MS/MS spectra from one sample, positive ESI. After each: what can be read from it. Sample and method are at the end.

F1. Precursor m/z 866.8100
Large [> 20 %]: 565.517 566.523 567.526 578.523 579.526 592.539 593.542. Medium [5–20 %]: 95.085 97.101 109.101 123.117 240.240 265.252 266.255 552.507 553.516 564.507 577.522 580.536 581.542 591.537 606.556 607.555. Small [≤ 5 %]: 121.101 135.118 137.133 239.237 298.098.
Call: Tentative composition C54H106NO6+. The selected precursor is its M+2 isotope peak. Eluted at 1706 s.

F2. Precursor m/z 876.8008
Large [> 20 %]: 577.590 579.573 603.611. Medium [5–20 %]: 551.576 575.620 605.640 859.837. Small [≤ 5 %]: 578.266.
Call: Tentative composition C55H106NO6+. Eluted at 1708 s.
Fragment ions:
  m/z 551.576 C37H75O2+
  m/z 577.590 C39H77O2+
  m/z 579.573 C38H75O3+
  m/z 603.611 C41H79O2+

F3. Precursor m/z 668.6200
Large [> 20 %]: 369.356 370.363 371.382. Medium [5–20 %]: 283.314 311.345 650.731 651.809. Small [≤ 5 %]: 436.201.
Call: Tentative composition C41H82NO5+. A better scan would help confirm this. Eluted at 1711 s.

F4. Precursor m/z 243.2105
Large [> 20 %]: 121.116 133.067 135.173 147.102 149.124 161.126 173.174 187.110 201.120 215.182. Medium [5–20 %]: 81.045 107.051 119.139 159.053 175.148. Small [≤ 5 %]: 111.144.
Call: The ion is C18H27+. A better scan would help confirm this. Much of the strong signal is not assigned to this ion. Eluted at 1712 s.

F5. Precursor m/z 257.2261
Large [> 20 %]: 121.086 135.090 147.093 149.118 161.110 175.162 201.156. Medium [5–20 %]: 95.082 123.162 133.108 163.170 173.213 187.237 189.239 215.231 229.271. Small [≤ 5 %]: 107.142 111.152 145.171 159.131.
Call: The ion is C19H29+. A better scan would help confirm this. Much of the strong signal is not assigned to this ion. Eluted at 1714 s.

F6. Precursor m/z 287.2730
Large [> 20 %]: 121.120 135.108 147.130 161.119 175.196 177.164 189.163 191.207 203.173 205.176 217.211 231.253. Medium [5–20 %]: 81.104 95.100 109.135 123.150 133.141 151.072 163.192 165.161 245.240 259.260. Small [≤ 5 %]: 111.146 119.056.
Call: The ion is C21H35+. A better scan would help confirm this. Much of the strong signal is not assigned to this ion. Eluted at 1714 s.

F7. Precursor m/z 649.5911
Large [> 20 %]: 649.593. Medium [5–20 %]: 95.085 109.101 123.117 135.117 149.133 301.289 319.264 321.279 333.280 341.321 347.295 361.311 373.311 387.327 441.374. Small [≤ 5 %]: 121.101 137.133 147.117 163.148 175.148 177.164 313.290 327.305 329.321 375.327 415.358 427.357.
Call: A weak lead: CE 18:2, C45H76O2, [M+H]+. Eluted at 1715 s.
Fragment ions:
  m/z 95.085 C7H11+
  m/z 109.101 C8H13+
  m/z 121.101 C9H13+
  m/z 123.117 C9H15+
  m/z 135.117 C10H15+
  m/z 137.133 C10H17+
  m/z 147.117 C11H15+
  m/z 149.133 C11H17+
  m/z 163.148 C12H19+
  m/z 175.148 C13H19+
  m/z 177.164 C13H21+
  m/z 301.289 C22H37+
  m/z 313.290 C23H37+
  m/z 319.264 C21H35O2+
  m/z 321.279 C21H37O2+
  m/z 327.305 C24H39+
  m/z 329.321 C24H41+
  m/z 333.280 C22H37O2+
  m/z 341.321 C25H41+
  m/z 347.295 C23H39O2+
  m/z 361.311 C24H41O2+
  m/z 373.311 C25H41O2+
  m/z 375.327 C25H43O2+
  m/z 387.327 C26H43O2+
  m/z 415.358 C28H47O2+
  m/z 427.357 C29H47O2+
  m/z 441.374 C30H49O2+
  m/z 649.593 precursor

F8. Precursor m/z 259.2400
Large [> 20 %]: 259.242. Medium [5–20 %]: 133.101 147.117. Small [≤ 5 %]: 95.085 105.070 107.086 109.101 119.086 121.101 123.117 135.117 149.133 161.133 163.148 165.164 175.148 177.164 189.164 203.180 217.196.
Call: Small ions: 165.164 C12H21+, 123.117 C9H15+, 109.101 C8H13+, 95.085 C7H11+. Eluted at 1716 s.

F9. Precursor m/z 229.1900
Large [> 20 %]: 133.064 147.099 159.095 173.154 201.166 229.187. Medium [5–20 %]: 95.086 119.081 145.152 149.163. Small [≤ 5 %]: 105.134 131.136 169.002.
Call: Small ions: 173.154 C10H21O2+, 119.081 C4H11N2O2+, 95.086 C7H11+. Eluted at 1718 s.

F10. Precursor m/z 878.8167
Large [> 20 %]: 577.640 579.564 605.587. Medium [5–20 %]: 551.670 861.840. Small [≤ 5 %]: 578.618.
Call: Tentative composition C55H108NO6+. Eluted at 1722 s.

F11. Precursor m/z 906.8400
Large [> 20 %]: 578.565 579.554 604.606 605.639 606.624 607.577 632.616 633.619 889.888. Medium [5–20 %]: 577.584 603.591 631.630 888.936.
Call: Tentative composition C57H110NO6+. The selected precursor is its M+2 isotope peak. Eluted at 1722 s.

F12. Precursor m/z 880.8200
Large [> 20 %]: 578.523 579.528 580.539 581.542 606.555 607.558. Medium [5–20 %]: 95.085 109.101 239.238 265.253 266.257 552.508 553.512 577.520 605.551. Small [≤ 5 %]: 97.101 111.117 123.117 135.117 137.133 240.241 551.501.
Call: Tentative composition C55H108NO6+. The selected precursor is its M+2 isotope peak. Eluted at 1723 s.

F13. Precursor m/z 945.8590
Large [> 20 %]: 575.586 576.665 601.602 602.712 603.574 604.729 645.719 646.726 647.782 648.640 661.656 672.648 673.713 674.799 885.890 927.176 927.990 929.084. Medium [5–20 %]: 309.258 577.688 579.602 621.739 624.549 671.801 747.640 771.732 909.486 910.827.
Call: Tentative composition C59H113N2O6+. This ion alone may not settle the call. Eluted at 1724 s.

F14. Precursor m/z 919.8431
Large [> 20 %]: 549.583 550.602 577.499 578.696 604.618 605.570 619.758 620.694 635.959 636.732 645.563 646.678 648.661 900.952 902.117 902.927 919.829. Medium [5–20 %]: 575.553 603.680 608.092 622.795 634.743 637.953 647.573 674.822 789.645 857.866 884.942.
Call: Tentative composition C57H111N2O6+. This ion alone may not settle the call. Eluted at 1726 s.

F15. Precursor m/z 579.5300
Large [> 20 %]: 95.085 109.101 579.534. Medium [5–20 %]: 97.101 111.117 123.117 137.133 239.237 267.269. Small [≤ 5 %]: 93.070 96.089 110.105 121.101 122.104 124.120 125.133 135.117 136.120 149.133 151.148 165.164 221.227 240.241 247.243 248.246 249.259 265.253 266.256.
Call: Small ions: 165.164 C12H21+, 151.148 C11H19+, 137.133 C10H17+, 135.117 C10H15+, 125.133 C9H17+, 123.117 C9H15+, 121.101 C9H13+, 111.117 C8H15+, 109.101 C8H13+, 97.101 C7H13+, 95.085 C7H11+. Eluted at 1726 s.

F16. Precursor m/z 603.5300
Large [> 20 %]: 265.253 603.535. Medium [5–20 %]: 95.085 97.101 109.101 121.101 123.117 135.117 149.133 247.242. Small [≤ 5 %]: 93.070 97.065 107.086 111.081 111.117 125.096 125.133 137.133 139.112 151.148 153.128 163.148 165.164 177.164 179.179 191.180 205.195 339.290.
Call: Small ions: 165.164 C12H21+, 163.148 C12H19+, 153.128 C10H17O+, 151.148 C11H19+, 149.133 C11H17+, 139.112 C9H15O+, 137.133 C10H17+, 135.117 C10H15+, 123.117 C9H15+, 121.101 C9H13+, 111.117 C8H15+, 109.101 C8H13+, 107.086 C8H11+, 97.101 C7H13+, 95.085 C7H11+, 93.070 C7H9+. Eluted at 1726 s.

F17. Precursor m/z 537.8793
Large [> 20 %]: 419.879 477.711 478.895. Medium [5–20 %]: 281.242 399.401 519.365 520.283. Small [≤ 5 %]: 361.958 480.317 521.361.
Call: Likely inorganic or metal-containing ion. A better scan would help confirm this. Eluted at 1735 s.

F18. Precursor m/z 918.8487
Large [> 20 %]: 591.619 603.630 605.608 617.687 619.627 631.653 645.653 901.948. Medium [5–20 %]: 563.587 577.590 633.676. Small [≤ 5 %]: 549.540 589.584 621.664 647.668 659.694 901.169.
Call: Tentative composition C58H112NO6+. Likely class: Glycerolipids. Eluted at 1741 s.
Fragment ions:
  m/z 577.590 C39H77O2+
  m/z 645.653 C44H85O2+
  m/z 647.668 C44H87O2+

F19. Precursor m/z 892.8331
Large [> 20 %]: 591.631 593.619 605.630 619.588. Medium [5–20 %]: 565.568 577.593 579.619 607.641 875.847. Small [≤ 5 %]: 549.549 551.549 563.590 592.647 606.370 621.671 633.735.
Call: Tentative composition C56H110NO6+. Eluted at 1746 s.

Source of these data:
Sample origin: Homo sapiens
Instrument: LTQ Velos ETD
Method: LC-MS/MS lipidomics positive mode
Clinical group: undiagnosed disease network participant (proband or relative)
Material: blood plasma
Project: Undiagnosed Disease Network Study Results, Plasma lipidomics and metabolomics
